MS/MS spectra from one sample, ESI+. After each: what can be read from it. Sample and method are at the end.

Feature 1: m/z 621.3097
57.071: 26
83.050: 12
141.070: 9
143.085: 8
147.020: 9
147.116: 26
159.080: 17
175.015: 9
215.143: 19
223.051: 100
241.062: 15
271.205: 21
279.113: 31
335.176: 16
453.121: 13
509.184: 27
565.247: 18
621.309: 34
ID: Likely formula C33H50O7P2 ([M+H]+, ion C33H51O7P2+). This scan alone may not settle the call. RT = 40 s.
Ranked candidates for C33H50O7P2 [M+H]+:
CC(C)(C)c1ccc(OP2OCC3(CO2)COP(=O)(Oc2ccc(C(C)(C)C)cc2C(C)(C)C)OC3)c(C(C)(C)C)c1 (0.30)
something else (0.70)

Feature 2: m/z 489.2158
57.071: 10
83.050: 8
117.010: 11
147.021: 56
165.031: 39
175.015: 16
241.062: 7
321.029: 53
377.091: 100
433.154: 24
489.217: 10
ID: Tentative formulas, best first: C23H39O7P2+, score 0.20. Losses from the precursor: C4H8 to 433.154. Small ions: 83.050 C5H7O+, 57.071 C4H9+. RT = 43 s

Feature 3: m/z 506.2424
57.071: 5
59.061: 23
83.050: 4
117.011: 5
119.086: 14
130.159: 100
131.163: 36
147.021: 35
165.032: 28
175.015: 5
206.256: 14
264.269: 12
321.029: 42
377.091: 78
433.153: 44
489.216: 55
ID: Small ions: 130.159 C8H20N+, 119.086 C9H11+, 59.061 C2H7N2+, 57.071 C4H9+. RT = 45 s

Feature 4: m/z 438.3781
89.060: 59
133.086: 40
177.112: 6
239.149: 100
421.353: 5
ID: Likely formula C23H48O6 ([M+NH4]+, ion C23H52NO6+). Likely class: Organooxygen compounds. RT = 45 s.
Ranked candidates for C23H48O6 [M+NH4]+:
2-[2-[2-[2-(2-tridecoxyethoxy)ethoxy]ethoxy]ethoxy]ethanol, CCCCCCCCCCCCCOCCOCCOCCOCCOCCO (0.20)
CCCCCCCCCCCC(C)OCCOCCOCCOCCOCCO (in silico) (0.11)
something else (0.69)

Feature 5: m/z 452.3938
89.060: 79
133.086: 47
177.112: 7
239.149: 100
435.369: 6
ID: Likely CCCCCCCCCCCCCCOCCOCCOCCOCCOCCO or a close isomer (C24H50O6, [M+NH4]+). Likely class: Organooxygen compounds. RT = 45 s.
Ranked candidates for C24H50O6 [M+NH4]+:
CCCCCCCCCCCCCCOCCOCCOCCOCCOCCO (0.75)
something else (0.25)

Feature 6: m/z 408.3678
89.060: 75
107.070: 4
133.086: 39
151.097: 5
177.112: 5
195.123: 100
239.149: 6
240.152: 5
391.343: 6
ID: Tentatively 2-[2-[2-(2-tetradecoxyethoxy)ethoxy]ethoxy]ethanol, CCCCCCCCCCCCCCOCCOCCOCCOCCO or a related isomer (C22H46O5, [M+NH4]+). Likely class: Organooxygen compounds. RT = 47 s.
Ranked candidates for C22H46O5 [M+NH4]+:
2-[2-[2-(2-tetradecoxyethoxy)ethoxy]ethoxy]ethanol, CCCCCCCCCCCCCCOCCOCCOCCOCCO (0.63)
something else (0.37)

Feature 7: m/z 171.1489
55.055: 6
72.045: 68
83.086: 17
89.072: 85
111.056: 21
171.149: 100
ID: Likely formula C9H18N2O ([M+H]+, ion C9H19N2O+). RT = 64 s.
Ranked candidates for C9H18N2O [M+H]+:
3-Cyclohexyl-1,1-dimethylurea, CN(C)C(=O)NC1CCCCC1 (0.28)
something else (0.72)

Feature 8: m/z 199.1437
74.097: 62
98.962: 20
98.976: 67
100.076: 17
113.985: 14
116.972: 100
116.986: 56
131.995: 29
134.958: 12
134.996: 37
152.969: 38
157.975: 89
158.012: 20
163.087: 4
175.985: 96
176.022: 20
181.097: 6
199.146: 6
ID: Small ions: 100.076 C5H10NO+, 74.097 C4H12N+. RT = 68 s

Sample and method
Organism: Homo sapiens
Instrument: Q-Exactive HF
Study design: Metabolomic and lipidomic profiling of samples from people taking part in intensive mindfulness training retreats. Samples were collected before and after the training to look for molecular changes linked to mindfulness.
This injection: treatment: before mindfulness training (control); time: before training
Data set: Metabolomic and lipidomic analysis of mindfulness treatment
